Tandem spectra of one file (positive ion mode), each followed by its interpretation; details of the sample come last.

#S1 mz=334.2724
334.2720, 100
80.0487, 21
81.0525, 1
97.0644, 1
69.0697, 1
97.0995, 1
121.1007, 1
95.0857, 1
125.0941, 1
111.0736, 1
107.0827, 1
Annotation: Likely 16-pyridin-1-ium-1-ylhexadecanoic acid, O=C(O)CCCCCCCCCCCCCCC[n+]1ccccc1 or a close isomer (C21H36NO2, [M]+). RT = 311 s.
Assigned peaks: 80.0487 = C5H6N+; 334.2720 = C21H36NO2+ precursor
Possible structures for C21H36NO2 [M]+ (probability): 16-pyridin-1-ium-1-ylhexadecanoic acid, O=C(O)CCCCCCCCCCCCCCC[n+]1ccccc1 72%; none of these 28%

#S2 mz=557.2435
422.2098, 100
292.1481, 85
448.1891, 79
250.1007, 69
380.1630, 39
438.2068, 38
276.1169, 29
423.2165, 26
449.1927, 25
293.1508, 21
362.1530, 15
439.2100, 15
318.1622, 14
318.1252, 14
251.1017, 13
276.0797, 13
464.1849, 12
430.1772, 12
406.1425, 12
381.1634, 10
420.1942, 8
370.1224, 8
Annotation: [M+H]+ of C33H33FN2O5; a weak lead is O-Hydroxyatorvastatin lactone, CC(C)c1c(C(=O)Nc2ccccc2O)c(-c2ccccc2)c(-c2ccc(F)cc2)n1CCC1CC(O)CC(=O)O1 or something close to it. Likely class: Pyrroles. RT = 357 s.
Assigned peaks: 250.1007 = C17H13FN+; 276.1169 = C19H15FN+; 292.1481 = C20H19FN+; 318.1622 = C22H21FN+; 370.1224 = C24H17FNO2+
Possible structures for C33H33FN2O5 [M+H]+ (probability): O-Hydroxyatorvastatin lactone, CC(C)c1c(C(=O)Nc2ccccc2O)c(-c2ccccc2)c(-c2ccc(F)cc2)n1CCC1CC(O)CC(=O)O1 14%; P-Hydroxyatorvastatin lactone, CC(C)c1c(C(=O)Nc2ccc(O)cc2)c(-c2ccccc2)c(-c2ccc(F)cc2)n1CCC1CC(O)CC(=O)O1 9%; none of these 77%

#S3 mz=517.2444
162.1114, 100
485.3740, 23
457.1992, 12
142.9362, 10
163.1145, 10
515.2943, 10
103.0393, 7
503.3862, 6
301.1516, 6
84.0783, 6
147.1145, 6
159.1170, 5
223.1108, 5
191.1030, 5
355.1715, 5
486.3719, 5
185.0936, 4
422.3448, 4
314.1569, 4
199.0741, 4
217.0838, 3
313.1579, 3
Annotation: Ion formula C28H37O9+; adduct and structure open. This scan alone may not settle the call. Much of the strong signal is not assigned to this ion. RT = 288 s

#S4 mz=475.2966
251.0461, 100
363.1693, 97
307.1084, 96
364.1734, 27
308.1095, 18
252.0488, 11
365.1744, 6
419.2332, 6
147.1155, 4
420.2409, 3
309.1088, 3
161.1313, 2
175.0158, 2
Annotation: C28H44O4P+; most likely C28H43O4P as [M+H]+. No structure assigned. Likely class: Organic phosphoric acids and derivatives. RT = 471 s.
Assigned peaks: 307.1084 = C16H20O4P+; 363.1693 = C20H28O4P+; 419.2332 = C24H36O4P+ (C4H8 lost)
Possible structures for C28H43O4P [M+H]+ (probability): bis(2,4-ditert-butylphenyl) hydrogen phosphate, CC(C)(C)c1ccc(OP(=O)(O)Oc2ccc(C(C)(C)C)cc2C(C)(C)C)c(C(C)(C)C)c1 30%; bis(2,6-ditert-butylphenyl) hydrogen phosphate, CC(C)(C)c1cccc(C(C)(C)C)c1OP(=O)(O)Oc1c(C(C)(C)C)cccc1C(C)(C)C 7%; CC(C)(C)CC(C)(C)c1ccc(OP(=O)(O)Oc2ccc(C(C)(C)CC(C)(C)C)cc2)cc1 4%; bis(3,5-ditert-butylphenyl) hydrogen phosphate, CC(C)(C)c1cc(OP(=O)(O)Oc2cc(C(C)(C)C)cc(C(C)(C)C)c2)cc(C(C)(C)C)c1 3%; none of these 56%

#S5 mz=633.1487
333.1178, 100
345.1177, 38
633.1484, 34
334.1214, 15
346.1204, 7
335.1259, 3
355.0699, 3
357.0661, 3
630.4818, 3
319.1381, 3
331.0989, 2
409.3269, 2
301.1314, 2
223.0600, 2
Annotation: Reads as siloxane background ion. This scan alone may not settle the call. RT = 531 s

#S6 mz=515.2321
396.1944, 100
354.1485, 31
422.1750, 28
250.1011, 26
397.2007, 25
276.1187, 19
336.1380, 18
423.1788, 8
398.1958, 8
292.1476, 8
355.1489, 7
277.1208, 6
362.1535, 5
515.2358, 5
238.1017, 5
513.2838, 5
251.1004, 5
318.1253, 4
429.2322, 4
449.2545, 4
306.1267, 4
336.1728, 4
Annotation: Tentatively CC(C)c1c(C(=O)Nc2ccccc2)c(-c2ccccc2)c(-c2ccc(F)cc2)n1CCC(O)CC(=O)O (C31H31FN2O4, [M+H]+). Likely class: Pyrroles. RT = 358 s.
Assigned peaks: 238.1017 = C16H13FN+; 250.1011 = C17H13FN+; 251.1004 = C12H15N2O4+; 292.1476 = C20H19FN+; 429.2322 = C28H30FN2O+ (C3H2O3 lost); 515.2358 = C31H32FN2O4+ precursor
Possible structures for C31H31FN2O4 [M+H]+ (probability): CC(C)c1c(C(=O)Nc2ccccc2)c(-c2ccccc2)c(-c2ccc(F)cc2)n1CCC(O)CC(=O)O 70%; none of these 30%

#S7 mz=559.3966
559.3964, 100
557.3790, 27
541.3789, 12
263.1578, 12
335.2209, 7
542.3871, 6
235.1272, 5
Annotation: Ion formula probably C32H56NaO6+. RT = 439 s.
Assigned peaks: 235.1272 = C12H20NaO3+; 263.1578 = C14H24NaO3+; 335.2209 = C20H31O4+; 541.3789 = C32H54NaO5+ (H2O lost); 559.3964 = C32H56NaO6+ precursor

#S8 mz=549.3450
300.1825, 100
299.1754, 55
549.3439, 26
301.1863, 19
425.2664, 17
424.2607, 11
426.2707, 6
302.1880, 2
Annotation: C32H45N4O4+; most likely C32H44N4O4 as [M+H]+. No structure assigned. Likely class: Tetrapyrroles and derivatives. This scan alone may not settle the call. RT = 273 s.
Assigned peaks: 424.2607 = C30H34NO+; 425.2664 = C27H37O4+; 549.3439 = C32H45N4O4+ precursor

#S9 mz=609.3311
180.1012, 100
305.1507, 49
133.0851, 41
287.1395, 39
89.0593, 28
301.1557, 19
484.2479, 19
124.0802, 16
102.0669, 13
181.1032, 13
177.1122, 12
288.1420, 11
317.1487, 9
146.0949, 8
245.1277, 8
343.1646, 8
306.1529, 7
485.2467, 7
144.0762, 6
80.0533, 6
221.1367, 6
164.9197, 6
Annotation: C33H45N4O7+; most likely C33H44N4O7 as [M+H]+. No structure assigned. Likely class: Tetrapyrroles and derivatives. RT = 293 s.
Assigned peaks: 144.0762 = C5H10N3O2+; 146.0949 = C10H12N+; 180.1012 = C10H14NO2+; 245.1277 = C14H17N2O2+; 301.1557 = C22H21O+; 305.1507 = C21H21O2+; 484.2479 = C31H34NO4+; 485.2467 = C28H37O7+
Possible structures for C33H44N4O7 [M+H]+ (probability): CCC1=C(C)C(Cc2[nH]c(Cc3[nH]c(CC4NC(=O)C(C)=C4CCO)c(C)c3CCC(=O)O)c(CCC(=O)O)c2C)NC1=O 18%; CCC1=C(C)C(Cc2[nH]c(Cc3[nH]c(C=C4NC(=O)C(C)C4CC)c(C)c3CCC(=O)O)c(CCC(=O)O)c2CO)NC1=O 4%; none of these 78%

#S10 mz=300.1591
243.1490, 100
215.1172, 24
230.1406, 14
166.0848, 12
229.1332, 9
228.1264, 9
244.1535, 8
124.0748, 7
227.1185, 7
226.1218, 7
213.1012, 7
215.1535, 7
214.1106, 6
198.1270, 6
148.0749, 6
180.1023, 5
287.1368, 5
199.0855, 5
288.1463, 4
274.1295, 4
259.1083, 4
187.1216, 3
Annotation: Likely calcium adduct ion: CaC12H26N3O3+. RT = 287 s

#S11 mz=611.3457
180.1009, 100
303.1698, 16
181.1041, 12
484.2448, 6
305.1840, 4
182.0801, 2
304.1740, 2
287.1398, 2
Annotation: C33H47N4O7+; most likely C33H46N4O7 as [M+H]+. No structure assigned. Likely class: Tetrapyrroles and derivatives. RT = 270 s.
Assigned peaks: 180.1009 = C10H14NO2+

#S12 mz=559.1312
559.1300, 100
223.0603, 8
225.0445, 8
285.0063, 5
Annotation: Reads as siloxane background ion. This scan alone may not settle the call. RT = 496 s

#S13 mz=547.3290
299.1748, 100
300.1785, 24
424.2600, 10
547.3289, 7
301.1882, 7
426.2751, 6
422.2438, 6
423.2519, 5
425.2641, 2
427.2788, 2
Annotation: C32H43N4O4+; most likely C32H42N4O4 as [M+H]+. No structure assigned. This scan alone may not settle the call. RT = 270 s.
Assigned peaks: 301.1882 = C18H25N2O2+; 423.2519 = C27H35O4+; 547.3289 = C32H43N4O4+ precursor

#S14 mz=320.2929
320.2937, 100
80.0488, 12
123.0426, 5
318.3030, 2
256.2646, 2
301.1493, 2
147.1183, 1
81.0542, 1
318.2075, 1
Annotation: Ion formula probably C21H38NO+. This scan alone may not settle the call. RT = 312 s

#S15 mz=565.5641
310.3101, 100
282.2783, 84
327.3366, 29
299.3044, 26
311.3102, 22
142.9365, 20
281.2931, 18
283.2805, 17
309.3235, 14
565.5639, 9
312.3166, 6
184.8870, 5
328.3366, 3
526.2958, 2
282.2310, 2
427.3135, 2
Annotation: Likely N-[2-(hexadecanoylamino)ethyl]octadecanamide, CCCCCCCCCCCCCCCCCC(=O)NCCNC(=O)CCCCCCCCCCCCCCC or a close isomer (C36H72N2O2, [M+H]+). Likely class: Fatty Acyls. RT = 565 s.
Assigned peaks: 281.2931 = C18H37N2+; 282.2783 = C18H36NO+; 299.3044 = C18H39N2O+; 309.3235 = C20H41N2+; 310.3101 = C20H40NO+; 327.3366 = C20H43N2O+; 565.5639 = C36H73N2O2+ precursor
Possible structures for C36H72N2O2 [M+H]+ (probability): N-[2-(hexadecanoylamino)ethyl]octadecanamide, CCCCCCCCCCCCCCCCCC(=O)NCCNC(=O)CCCCCCCCCCCCCCC 73%; none of these 27%

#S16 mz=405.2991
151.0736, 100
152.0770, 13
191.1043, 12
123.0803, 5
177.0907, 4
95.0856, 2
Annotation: Likely 11'-Carboxy-gamma-chromanol, Cc1c(O)cc2c(c1C)OC(C)(CCCC(C)CCCC(C)CCC(=O)O)CC2 or a close isomer (C25H40O4, [M+H]+). Likely class: Prenol lipids. RT = 446 s.
Assigned peaks: 123.0803 = C8H11O+; 151.0736 = C9H11O2+; 191.1043 = C12H15O2+
Possible structures for C25H40O4 [M+H]+ (probability): 11'-Carboxy-gamma-chromanol, Cc1c(O)cc2c(c1C)OC(C)(CCCC(C)CCCC(C)CCC(=O)O)CC2 71%; none of these 29%

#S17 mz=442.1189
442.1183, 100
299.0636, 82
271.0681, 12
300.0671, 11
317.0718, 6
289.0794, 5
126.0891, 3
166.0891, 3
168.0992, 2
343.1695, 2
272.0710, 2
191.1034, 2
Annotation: Likely Dolutegravir, CC1CCOC2Cn3cc(C(=O)NCc4ccc(F)cc4F)c(=O)c(O)c3C(=O)N12 (C20H19F2N3O5, [M+Na]+). Likely class: Pyridines and derivatives. RT = 277 s.
Possible structures for C20H19F2N3O5 [M+Na]+ (probability): Dolutegravir, CC1CCOC2Cn3cc(C(=O)NCc4ccc(F)cc4F)c(=O)c(O)c3C(=O)N12 86%; none of these 14%

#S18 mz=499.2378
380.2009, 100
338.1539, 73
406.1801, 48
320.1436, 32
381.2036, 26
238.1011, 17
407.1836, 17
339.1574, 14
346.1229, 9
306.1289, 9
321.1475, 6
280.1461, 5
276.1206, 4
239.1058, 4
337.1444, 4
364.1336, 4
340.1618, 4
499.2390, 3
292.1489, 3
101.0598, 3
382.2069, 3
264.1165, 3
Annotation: C31H32FN2O3+; most likely C31H31FN2O3 as [M+H]+. No structure assigned. This scan alone may not settle the call. RT = 389 s.
Assigned peaks: 238.1011 = C16H13FN+; 280.1461 = C19H19FN+; 306.1289 = C20H17FNO+; 346.1229 = C22H17FNO2+; 499.2390 = C31H32FN2O3+ precursor
Possible structures for C31H31FN2O3 [M+H]+ (probability): CC(C)c1c(C(=O)Nc2ccccc2)c(-c2ccccc2)c(-c2ccc(F)cc2)n1CCCCC(=O)O 43%; CC(C)c1c(C(=O)Nc2ccccc2)c(-c2ccccc2)c(-c2ccc(F)cc2)n1CCC1OCCO1 22%; none of these 35%

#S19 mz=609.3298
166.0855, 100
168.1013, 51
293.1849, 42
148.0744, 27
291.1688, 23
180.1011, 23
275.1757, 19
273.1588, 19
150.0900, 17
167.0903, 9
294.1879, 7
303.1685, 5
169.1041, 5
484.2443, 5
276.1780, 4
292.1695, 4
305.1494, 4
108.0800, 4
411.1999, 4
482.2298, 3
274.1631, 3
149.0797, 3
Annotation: C33H45N4O7+; most likely C33H44N4O7 as [M+H]+. No structure assigned. Likely class: Tetrapyrroles and derivatives. RT = 283 s.
Assigned peaks: 148.0744 = C9H10NO+; 150.0900 = C9H12NO+; 166.0855 = C9H12NO2+; 168.1013 = C9H14NO2+; 180.1011 = C10H14NO2+; 291.1688 = C16H23N2O3+; 303.1685 = C17H23N2O3+
Possible structures for C33H44N4O7 [M+H]+ (probability): CCC1=C(C)C(Cc2[nH]c(Cc3[nH]c(CC4NC(=O)C(C)=C4CCO)c(C)c3CCC(=O)O)c(CCC(=O)O)c2C)NC1=O 10%; none of these 90%

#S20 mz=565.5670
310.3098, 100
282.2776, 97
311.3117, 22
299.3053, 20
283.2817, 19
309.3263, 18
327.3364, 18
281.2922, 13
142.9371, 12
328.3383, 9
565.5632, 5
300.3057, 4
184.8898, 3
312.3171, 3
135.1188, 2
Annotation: Likely N-[2-(hexadecanoylamino)ethyl]octadecanamide, CCCCCCCCCCCCCCCCCC(=O)NCCNC(=O)CCCCCCCCCCCCCCC or a close isomer (C36H72N2O2, [M+H]+). Likely class: Fatty Acyls. RT = 566 s.
Assigned peaks: 281.2922 = C18H37N2+; 282.2776 = C18H36NO+; 299.3053 = C18H39N2O+; 309.3263 = C20H41N2+; 310.3098 = C20H40NO+; 327.3364 = C20H43N2O+; 565.5632 = C36H73N2O2+ precursor
Possible structures for C36H72N2O2 [M+H]+ (probability): N-[2-(hexadecanoylamino)ethyl]octadecanamide, CCCCCCCCCCCCCCCCCC(=O)NCCNC(=O)CCCCCCCCCCCCCCC 73%; none of these 27%

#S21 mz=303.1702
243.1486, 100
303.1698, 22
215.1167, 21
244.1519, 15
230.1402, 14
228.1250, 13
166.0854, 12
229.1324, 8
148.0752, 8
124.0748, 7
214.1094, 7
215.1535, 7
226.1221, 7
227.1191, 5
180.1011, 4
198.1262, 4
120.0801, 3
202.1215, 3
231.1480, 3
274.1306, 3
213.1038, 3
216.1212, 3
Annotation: [M+H]+ of C17H22N2O3; a weak lead is CCC1=C(C)C(=O)NC1=Cc1[nH]c(C)c(CCC(=O)O)c1C or something close to it. Likely class: Tetrapyrroles and derivatives. RT = 286 s.
Assigned peaks: 124.0748 = C7H10NO+; 148.0752 = C9H10NO+; 166.0854 = C9H12NO2+; 180.1011 = C10H14NO2+; 215.1167 = C13H15N2O+ (C4H8O2 lost); 215.1535 = C14H19N2+ (C3H4O3 lost); 226.1221 = C15H16NO+ (C2H7NO2 lost); 229.1324 = C14H17N2O+ (C3H6O2 lost); 243.1486 = C15H19N2O+ (C2H4O2 lost); 303.1698 = C17H23N2O3+ precursor
Possible structures for C17H22N2O3 [M+H]+ (probability): CCC1=C(C)C(=O)NC1=Cc1[nH]c(C)c(CCC(=O)O)c1C 20%; CCC1=C(CC)C(=Cc2[nH]cc(CCC(=O)O)c2C)NC1=O 4%; CCC1=C(C)C(=O)NC1=Cc1cc(C)c(CCCC(=O)O)[nH]1 3%; none of these 73%

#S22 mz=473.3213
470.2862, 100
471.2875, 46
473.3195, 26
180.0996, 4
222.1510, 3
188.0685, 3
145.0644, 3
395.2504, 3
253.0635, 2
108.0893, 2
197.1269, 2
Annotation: Ion formula C27H46NaO5+; adduct and structure open. This ion alone may not settle the call. Much of the strong signal is not assigned to this ion. RT = 301 s

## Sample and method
Organism: Homo sapiens
MS platform: maXis
Preparation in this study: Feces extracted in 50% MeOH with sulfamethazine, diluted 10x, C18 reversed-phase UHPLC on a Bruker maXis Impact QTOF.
Run details: material: feces; treatment: no buffer; extract: 50% methanol; method: C18 RP-UHPLC, Bruker maXis Impact; clinical group: HIV infection with opioid and methamphetamine addiction
Title: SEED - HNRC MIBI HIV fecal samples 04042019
Tags: CMI, SEED, HIV, fecal, Human
Accession: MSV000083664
